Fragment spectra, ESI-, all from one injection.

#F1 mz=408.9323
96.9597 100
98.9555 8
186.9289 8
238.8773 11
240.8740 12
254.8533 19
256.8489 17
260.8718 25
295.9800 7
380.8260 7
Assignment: Likely inorganic or metal-containing ion. Estimated probability 0.80. Eluted at 43 s. Energy setting: 35.

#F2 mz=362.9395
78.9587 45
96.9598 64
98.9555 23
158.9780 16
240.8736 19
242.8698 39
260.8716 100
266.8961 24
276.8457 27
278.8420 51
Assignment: Likely inorganic or metal-containing ion. Estimated probability 0.80. Eluted at 43 s. Energy setting: 35.

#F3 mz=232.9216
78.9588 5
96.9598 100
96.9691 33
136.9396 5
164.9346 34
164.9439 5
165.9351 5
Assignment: Likely inorganic or metal-containing ion. Estimated probability 0.80. The spectrum may be mixed. Eluted at 44 s. Energy setting: 35.

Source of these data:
Acquired on: Thermo Orbitrap Exploris 480
Study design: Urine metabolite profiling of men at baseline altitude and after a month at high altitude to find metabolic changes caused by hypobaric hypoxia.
Preparation in this study: Urine mixed 1:1 with acetonitrile, centrifuged, vacuum-dried, redissolved in 2% acetonitrile. Reversed-phase UPLC HSS C18 with Thermo Orbitrap Exploris 480.
This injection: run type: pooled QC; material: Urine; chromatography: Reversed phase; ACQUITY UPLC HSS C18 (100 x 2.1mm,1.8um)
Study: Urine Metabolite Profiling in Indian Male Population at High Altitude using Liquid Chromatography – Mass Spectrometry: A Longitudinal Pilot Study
